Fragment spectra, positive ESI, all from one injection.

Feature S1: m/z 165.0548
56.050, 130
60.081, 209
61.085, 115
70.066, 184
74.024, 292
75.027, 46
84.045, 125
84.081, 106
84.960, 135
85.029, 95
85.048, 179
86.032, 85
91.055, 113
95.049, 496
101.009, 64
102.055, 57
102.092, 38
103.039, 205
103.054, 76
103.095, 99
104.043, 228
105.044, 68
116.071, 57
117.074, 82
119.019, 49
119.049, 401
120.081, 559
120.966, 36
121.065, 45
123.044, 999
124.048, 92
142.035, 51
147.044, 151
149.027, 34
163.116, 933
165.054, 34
Mass differences fit H2O to 147.044, C2H2O to 123.044, CH2O2 to 119.049, C2H2O3 to 91.055. Fragments with one fitting formula: 116.071 C5H10NO2+, 103.054 C8H7+, 102.055 C4H8NO2+, 95.049 C6H7O+, 91.055 C7H7+, 85.029 C4H5O2+, 84.045 C4H6NO+, 60.081 C3H10N+, 56.050 C3H6N+. No formula scored well. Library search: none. Retention time: 22 s.

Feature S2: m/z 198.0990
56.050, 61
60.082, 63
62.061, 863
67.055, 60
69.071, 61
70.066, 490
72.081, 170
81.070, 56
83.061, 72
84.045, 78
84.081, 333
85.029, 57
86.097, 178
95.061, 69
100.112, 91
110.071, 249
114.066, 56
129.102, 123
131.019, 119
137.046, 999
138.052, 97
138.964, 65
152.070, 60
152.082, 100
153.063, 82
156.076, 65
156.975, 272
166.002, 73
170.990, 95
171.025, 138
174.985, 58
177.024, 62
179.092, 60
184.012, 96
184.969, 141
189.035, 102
Fragments with one fitting formula: 156.076 C6H10N3O2+, 152.082 C7H10N3O+, 114.066 C4H8N3O+, 110.071 C5H8N3+, 95.061 C5H7N2+, 86.097 C5H12N+, 83.061 C4H7N2+, 81.070 C6H9+, 72.081 C4H10N+, 70.066 C4H8N+, 69.071 C5H9+, 67.055 C5H7+, 62.061 C2H8NO+, 60.082 C3H10N+, 56.050 C3H6N+. No formula scored well. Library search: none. Retention time: 22 s.

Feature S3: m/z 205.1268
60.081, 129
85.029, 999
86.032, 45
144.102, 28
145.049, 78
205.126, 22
Composition C9H18NO4+; not identified further. Likely class: Carboxylic acids and derivatives. What was isolated is the M+1 isotope of that ion. (p = 0.98). Retention time: 21 s.

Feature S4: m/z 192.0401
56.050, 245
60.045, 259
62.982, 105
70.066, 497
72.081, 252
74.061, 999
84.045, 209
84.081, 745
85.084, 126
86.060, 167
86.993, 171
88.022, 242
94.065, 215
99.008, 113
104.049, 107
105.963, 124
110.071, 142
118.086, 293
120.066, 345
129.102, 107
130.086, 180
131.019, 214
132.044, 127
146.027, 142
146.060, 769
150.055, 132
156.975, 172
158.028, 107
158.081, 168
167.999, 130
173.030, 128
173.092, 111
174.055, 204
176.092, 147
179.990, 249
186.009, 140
Fragments with one fitting formula: 104.049 C7H6N+, 84.045 C4H6NO+, 60.045 C2H6NO+, 56.050 C3H6N+. No formula scored well. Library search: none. Retention time: 21 s.

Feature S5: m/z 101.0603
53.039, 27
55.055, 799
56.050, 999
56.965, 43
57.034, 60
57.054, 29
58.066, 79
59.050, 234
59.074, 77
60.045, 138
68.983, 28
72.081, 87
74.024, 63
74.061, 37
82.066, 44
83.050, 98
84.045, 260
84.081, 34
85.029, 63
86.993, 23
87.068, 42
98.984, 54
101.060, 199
C5H9O2+; most likely C5H8O2 as [M+H]+. No structure assigned. Retention time: 20 s.

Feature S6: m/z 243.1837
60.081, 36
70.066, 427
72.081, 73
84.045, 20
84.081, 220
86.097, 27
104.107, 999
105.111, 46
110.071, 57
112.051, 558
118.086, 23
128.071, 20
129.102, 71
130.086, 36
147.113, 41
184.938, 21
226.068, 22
Fragments with one fitting formula: 112.051 C4H6N3O+, 110.071 C5H8N3+, 104.107 C5H14NO+, 84.081 C5H10N+, 72.081 C4H10N+, 70.066 C4H8N+. No formula scored well. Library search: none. Retention time: 21 s.

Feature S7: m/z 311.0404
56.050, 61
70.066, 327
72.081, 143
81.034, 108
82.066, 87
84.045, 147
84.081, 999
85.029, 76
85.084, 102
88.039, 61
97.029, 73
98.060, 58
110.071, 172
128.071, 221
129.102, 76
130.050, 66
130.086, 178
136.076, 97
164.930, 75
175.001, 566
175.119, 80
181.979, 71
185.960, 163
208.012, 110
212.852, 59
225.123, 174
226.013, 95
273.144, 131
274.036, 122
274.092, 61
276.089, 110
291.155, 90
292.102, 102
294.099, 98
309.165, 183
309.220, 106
Fragments with one fitting formula: 130.050 C5H8NO3+, 110.071 C5H8N3+, 98.060 C5H8NO+, 97.029 C5H5O2+, 88.039 C3H6NO2+, 85.029 C4H5O2+, 84.081 C5H10N+, 84.045 C4H6NO+, 82.066 C5H8N+, 81.034 C5H5O+, 72.081 C4H10N+, 70.066 C4H8N+, 56.050 C3H6N+. No formula scored well. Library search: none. Retention time: 21 s.

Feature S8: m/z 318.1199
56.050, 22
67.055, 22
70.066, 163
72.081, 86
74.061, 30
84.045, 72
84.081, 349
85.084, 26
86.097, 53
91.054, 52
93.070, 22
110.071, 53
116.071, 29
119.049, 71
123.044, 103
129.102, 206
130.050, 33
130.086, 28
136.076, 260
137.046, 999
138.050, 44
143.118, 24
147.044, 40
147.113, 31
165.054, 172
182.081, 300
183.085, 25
Fragments with one fitting formula: 110.071 C5H8N3+, 91.054 C7H7+, 86.097 C5H12N+, 84.081 C5H10N+, 84.045 C4H6NO+, 72.081 C4H10N+, 70.066 C4H8N+. Candidate ion formulas, none certain: C14H16N5O4+ 0.43. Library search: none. Retention time: 23 s.

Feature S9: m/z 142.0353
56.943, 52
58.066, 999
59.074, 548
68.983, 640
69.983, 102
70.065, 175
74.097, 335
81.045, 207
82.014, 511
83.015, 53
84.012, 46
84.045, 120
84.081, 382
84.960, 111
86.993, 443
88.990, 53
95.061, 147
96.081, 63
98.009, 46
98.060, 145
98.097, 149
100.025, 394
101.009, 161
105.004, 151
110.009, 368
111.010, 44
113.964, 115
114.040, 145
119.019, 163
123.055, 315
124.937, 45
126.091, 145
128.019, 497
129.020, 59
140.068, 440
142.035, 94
Mass differences fit CO to 114.040, CH4O to 110.009, C2H2O to 100.025, C2H4O2 to 82.014. No formula scored well. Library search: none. Retention time: 20 s.

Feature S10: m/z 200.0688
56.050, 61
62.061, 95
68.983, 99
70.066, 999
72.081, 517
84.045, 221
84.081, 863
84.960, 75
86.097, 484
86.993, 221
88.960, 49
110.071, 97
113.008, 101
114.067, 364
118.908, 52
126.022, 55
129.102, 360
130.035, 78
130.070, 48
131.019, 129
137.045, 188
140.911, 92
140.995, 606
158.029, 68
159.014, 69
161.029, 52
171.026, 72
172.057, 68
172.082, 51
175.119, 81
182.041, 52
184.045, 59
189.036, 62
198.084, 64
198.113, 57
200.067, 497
Best ion formula, uncertain: C7H15KNO3+. Another ion of the same compound would help confirm this. (p = 0.72). Retention time: 19 s.
Assigned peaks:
- m/z 56.050 C3H6N+
- m/z 62.061 C2H8NO+
- m/z 70.066 C4H8N+
- m/z 72.081 C4H10N+
- m/z 84.045 C4H6NO+
- m/z 84.081 C5H10N+
- m/z 86.097 C5H12N+
- m/z 140.995 C4H6KO3+ (C3H9N lost)
- m/z 200.067 C7H15KNO3+ (precursor)

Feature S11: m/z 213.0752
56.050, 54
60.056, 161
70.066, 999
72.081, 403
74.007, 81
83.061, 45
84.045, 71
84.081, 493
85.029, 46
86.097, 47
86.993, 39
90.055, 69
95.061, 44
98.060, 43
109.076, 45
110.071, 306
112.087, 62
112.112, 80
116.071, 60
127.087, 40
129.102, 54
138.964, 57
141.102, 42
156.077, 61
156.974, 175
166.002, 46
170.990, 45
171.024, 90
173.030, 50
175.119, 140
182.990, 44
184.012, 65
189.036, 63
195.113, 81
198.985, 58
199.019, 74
Tentatively Arginine, NC(N)=NCCCC(N)C(=O)O (C6H14N4O2, [M+K]+). Another ion of the same compound would help confirm this. (p = 0.52). Retention time: 21 s.
Assigned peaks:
- m/z 56.050 C3H6N+
- m/z 70.066 C4H8N+
- m/z 72.081 C4H10N+
- m/z 83.061 C4H7N2+
- m/z 84.045 C4H6NO+
- m/z 84.081 C5H10N+
- m/z 85.029 C4H5O2+
- m/z 86.097 C5H12N+
- m/z 90.055 C3H8NO2+
- m/z 95.061 C5H7N2+
- m/z 98.060 C5H8NO+
- m/z 109.076 C6H9N2+
- m/z 110.071 C5H8N3+
- m/z 112.087 C5H10N3+
- m/z 116.071 C5H10NO2+ (CH4KN3 lost)
- m/z 127.087 C6H11N2O+ (H3KN2O lost)
- m/z 129.102 C6H13N2O+ (HKN2O lost)
- m/z 156.077 C6H10N3O2+ (H4KN lost)

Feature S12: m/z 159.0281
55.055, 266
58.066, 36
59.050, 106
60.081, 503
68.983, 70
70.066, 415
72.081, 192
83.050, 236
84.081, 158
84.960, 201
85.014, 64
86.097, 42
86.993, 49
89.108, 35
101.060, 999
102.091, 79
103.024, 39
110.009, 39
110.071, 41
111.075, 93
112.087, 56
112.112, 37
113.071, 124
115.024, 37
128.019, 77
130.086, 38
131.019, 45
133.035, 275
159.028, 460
Fragments with one fitting formula: 83.050 C5H7O+, 59.050 C3H7O+, 55.055 C4H7+. No formula scored well. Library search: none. Retention time: 21 s.

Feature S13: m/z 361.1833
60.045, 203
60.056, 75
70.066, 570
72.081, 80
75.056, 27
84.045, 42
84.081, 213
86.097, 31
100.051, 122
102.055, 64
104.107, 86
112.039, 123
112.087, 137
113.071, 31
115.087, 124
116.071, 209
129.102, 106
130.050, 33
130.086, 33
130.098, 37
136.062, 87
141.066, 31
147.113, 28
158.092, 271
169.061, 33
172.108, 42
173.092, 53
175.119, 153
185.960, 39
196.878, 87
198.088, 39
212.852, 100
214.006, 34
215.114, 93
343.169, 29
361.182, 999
Best ion formula, uncertain: C13H25N6O6+. (p = 0.69). Retention time: 20 s.
Assigned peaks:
- m/z 60.045 C2H6NO+
- m/z 70.066 C4H8N+
- m/z 72.081 C4H10N+
- m/z 75.056 C2H7N2O+
- m/z 84.045 C4H6NO+
- m/z 84.081 C5H10N+
- m/z 86.097 C5H12N+
- m/z 100.051 C3H6N3O+
- m/z 102.055 C4H8NO2+
- m/z 104.107 C5H14NO+
- m/z 112.039 C5H6NO2+
- m/z 112.087 C5H10N3+
- m/z 113.071 C5H9N2O+
- m/z 115.087 C5H11N2O+
- m/z 116.071 C5H10NO2+
- m/z 129.102 C6H13N2O+
- m/z 130.050 C5H8NO3+
- m/z 130.086 C6H12NO2+
- m/z 130.098 C5H12N3O+
- m/z 141.066 C6H9N2O2+
- m/z 147.113 C6H15N2O2+
- m/z 158.092 C6H12N3O2+
- m/z 169.061 C7H9N2O3+
- m/z 172.108 C7H14N3O2+
- m/z 173.092 C7H13N2O3+
- m/z 175.119 C6H15N4O2+
- m/z 198.088 C8H12N3O3+
- m/z 215.114 C8H15N4O3+
- m/z 361.182 C13H25N6O6+ (precursor)

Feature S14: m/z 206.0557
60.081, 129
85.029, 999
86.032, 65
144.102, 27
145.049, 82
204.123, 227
Best ion formula, uncertain: C5H14NNaO4P+. Another ion of the same compound would help confirm this. Retention time: 21 s.

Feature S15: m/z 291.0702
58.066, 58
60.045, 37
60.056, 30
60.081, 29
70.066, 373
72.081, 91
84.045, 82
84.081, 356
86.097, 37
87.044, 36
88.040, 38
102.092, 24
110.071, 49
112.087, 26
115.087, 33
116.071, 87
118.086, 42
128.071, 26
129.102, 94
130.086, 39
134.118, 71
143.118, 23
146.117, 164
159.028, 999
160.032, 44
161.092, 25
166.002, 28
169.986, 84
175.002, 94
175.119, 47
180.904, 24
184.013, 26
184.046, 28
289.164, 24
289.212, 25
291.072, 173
Tentatively Inosine, O=c1nc[nH]c2c1ncn2C1OC(CO)C(O)C1O (C10H12N4O5, [M+Na]+). Likely class: Purine nucleosides. (p = 0.64). Retention time: 21 s.
Chance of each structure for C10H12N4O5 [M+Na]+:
- Inosine, O=c1nc[nH]c2c1ncn2C1OC(CO)C(O)C1O: 0.64
- 2-(hydroxymethyl)-5-(7H-purin-6-yloxy)oxolane-3,4-diol, OCC1OC(Oc2ncnc3nc[nH]c23)C(O)C1O: 0.04
- something else: 0.32
Assigned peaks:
- m/z 58.066 C3H8N+
- m/z 70.066 C4H8N+
- m/z 72.081 C4H10N+
- m/z 84.045 C4H6NO+
- m/z 84.081 C5H10N+
- m/z 110.071 C5H8N3+
- m/z 116.071 C5H10NO2+
- m/z 159.028 C5H4N4NaO+
- m/z 291.072 C10H12N4NaO5+ (precursor)

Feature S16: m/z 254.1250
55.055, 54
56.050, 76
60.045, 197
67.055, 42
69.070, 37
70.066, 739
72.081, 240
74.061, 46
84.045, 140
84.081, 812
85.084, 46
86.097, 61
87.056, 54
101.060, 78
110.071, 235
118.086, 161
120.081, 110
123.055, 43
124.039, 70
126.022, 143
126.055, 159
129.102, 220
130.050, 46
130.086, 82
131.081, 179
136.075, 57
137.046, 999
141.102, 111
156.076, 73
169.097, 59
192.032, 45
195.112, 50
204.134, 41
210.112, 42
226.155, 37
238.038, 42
Tentatively Didanosine, O=c1nc[nH]c2c1ncn2C1CCC(CO)O1 (C10H12N4O3, [M+NH4]+). (p = 0.64). Retention time: 23 s.
Chance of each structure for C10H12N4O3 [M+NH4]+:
- Didanosine, O=c1nc[nH]c2c1ncn2C1CCC(CO)O1: 0.64
- something else: 0.36
Assigned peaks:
- m/z 55.055 C4H7+
- m/z 56.050 C3H6N+
- m/z 60.045 C2H6NO+
- m/z 67.055 C5H7+
- m/z 70.066 C4H8N+
- m/z 72.081 C4H10N+
- m/z 74.061 C3H8NO+
- m/z 84.045 C4H6NO+
- m/z 84.081 C5H10N+
- m/z 86.097 C5H12N+
- m/z 87.056 C3H7N2O+
- m/z 101.060 C5H9O2+
- m/z 110.071 C5H8N3+
- m/z 118.086 C5H12NO2+
- m/z 120.081 C8H10N+
- m/z 123.055 C6H7N2O+
- m/z 124.039 C6H6NO2+
- m/z 126.055 C6H8NO2+
- m/z 129.102 C6H13N2O+
- m/z 130.050 C5H8NO3+
- m/z 130.086 C6H12NO2+
- m/z 131.081 C5H11N2O2+
- m/z 136.075 C8H10NO+
- m/z 137.046 C5H5N4O+
- m/z 141.102 C7H13N2O+
- m/z 156.076 C6H10N3O2+ (C4H6N2O lost)
- m/z 169.097 C8H13N2O2+ (C2H3N3O lost)

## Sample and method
Sample origin: Mus musculus
Acquired on: Q Exactive Plus
Preparation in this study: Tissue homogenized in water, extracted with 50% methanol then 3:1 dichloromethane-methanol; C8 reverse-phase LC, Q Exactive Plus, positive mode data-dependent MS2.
Material: large intestine tissue
Treatment: carnitine
Intestine segment position: A
Health: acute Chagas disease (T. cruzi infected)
Time: 10 days of treatment
Data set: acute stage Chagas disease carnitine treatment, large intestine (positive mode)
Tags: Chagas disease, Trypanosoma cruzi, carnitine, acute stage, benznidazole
